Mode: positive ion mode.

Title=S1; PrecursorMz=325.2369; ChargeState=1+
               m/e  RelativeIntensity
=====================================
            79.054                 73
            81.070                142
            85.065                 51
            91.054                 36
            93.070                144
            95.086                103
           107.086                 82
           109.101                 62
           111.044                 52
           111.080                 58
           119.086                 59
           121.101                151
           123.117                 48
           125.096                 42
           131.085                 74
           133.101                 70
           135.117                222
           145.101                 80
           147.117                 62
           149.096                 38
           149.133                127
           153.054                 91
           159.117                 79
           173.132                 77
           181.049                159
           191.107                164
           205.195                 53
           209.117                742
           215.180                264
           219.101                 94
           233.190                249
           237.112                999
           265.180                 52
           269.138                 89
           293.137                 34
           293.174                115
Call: Composition C19H33O4+; not identified further. Estimated probability 1.00. It comes off at 9.6 min.
Peaks: 79.054 = C6H7+ | 81.070 = C6H9+ | 85.065 = C5H9O+ | 93.070 = C7H9+ | 95.086 = C7H11+ | 107.086 = C8H11+ | 109.101 = C8H13+ | 111.044 = C6H7O2+ | 111.080 = C7H11O+ | 119.086 = C9H11+ | 121.101 = C9H13+ | 123.117 = C9H15+ | 125.096 = C8H13O+ | 131.085 = C10H11+ (loss of C9H22O4) | 133.101 = C10H13+ (loss of C9H20O4) | 135.117 = C10H15+ (loss of C9H18O4) | 145.101 = C11H13+ (loss of C8H20O4) | 147.117 = C11H15+ (loss of C8H18O4) | 149.133 = C11H17+ (loss of C8H16O4) | 153.054 = C8H9O3+ (loss of C11H24O) | 159.117 = C12H15+ (loss of C7H18O4) | 173.132 = C13H17+ (loss of C6H16O4) | 205.195 = C15H25+ (loss of C4H8O4) | 209.117 = C12H17O3+ (loss of C7H16O) | 215.180 = C16H23+ (loss of C3H10O4) | 233.190 = C16H25O+ (loss of C3H8O3) | 265.180 = C16H25O3+ (loss of C3H8O)

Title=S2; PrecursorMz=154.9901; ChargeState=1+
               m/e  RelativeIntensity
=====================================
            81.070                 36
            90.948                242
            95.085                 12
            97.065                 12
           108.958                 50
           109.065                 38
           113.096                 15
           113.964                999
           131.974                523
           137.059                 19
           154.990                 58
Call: Reads as iron adduct ion (FeC4H7N2O+). Estimated probability 0.92. It comes off at 9.5 min.

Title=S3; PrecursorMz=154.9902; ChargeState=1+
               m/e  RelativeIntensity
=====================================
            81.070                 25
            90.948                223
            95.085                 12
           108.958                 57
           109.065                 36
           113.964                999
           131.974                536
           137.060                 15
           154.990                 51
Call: Reads as inorganic or metal-containing ion. Estimated probability 0.80. It comes off at 9.6 min.

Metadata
Source given for the study: environmental samples
MS platform: Q Exactive
Method: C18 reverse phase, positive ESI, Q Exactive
Latitude and longitude as deposited: 34.85 N, 121.55 W
Extract: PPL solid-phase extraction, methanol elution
Material: seawater dissolved organic matter
Data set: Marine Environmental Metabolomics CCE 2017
